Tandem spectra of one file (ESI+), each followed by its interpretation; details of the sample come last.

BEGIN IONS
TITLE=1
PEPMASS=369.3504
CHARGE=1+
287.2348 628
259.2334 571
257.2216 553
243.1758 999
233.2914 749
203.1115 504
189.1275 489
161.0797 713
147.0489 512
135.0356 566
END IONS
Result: Tentative composition C27H45+. This scan alone may not settle the call. Much of the strong signal is not assigned to this ion. Retention 28.8 min.

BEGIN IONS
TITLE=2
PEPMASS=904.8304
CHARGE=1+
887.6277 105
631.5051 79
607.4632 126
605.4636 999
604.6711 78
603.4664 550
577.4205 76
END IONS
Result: Tentative composition C57H110NO6+. This scan alone may not settle the call. Much of the strong signal is not assigned to this ion. Retention 28.8 min.

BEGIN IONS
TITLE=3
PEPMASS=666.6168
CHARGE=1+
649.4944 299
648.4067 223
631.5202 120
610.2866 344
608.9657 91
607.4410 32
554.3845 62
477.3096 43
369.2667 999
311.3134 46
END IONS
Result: Tentative composition C45H80NO2+. This scan alone may not settle the call. Retention 28.8 min.

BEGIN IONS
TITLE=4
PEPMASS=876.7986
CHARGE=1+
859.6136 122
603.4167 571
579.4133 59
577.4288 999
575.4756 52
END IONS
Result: Tentative composition C55H106NO6+. Much of the strong signal is not assigned to this ion. Retention 28.9 min.

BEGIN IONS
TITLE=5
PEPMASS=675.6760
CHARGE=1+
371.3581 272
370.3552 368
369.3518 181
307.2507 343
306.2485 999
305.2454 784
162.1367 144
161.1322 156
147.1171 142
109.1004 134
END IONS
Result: Low-mass fragments fit 161.1322 C12H17+, 147.1171 C11H15+. No confident formula. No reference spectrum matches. Retention 28.9 min.

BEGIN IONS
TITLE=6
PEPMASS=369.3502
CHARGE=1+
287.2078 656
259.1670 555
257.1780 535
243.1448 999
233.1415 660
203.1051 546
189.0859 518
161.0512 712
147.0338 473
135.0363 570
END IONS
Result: Ion formula C27H45+; adduct and structure open. This scan alone may not settle the call. Much of the strong signal is not assigned to this ion. Retention 28.9 min.

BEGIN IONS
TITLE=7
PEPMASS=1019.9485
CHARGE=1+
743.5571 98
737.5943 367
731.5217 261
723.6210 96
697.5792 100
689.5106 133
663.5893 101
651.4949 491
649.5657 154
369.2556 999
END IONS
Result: Tentative composition C72H123O2+. This scan alone may not settle the call. Retention 29.0 min.

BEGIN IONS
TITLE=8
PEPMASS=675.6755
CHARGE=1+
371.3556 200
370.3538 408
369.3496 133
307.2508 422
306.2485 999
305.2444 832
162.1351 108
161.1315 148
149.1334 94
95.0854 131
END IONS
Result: Low-mass fragments fit 95.0854 C7H11+. No confident formula. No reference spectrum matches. Retention 29.0 min.

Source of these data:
Instrument: LTQ Velos ETD
Study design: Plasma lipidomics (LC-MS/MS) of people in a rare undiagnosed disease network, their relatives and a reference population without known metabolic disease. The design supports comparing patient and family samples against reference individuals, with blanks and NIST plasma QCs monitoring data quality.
Method: LC-MS/MS lipidomics positive mode
Run type: pooled QC
Study: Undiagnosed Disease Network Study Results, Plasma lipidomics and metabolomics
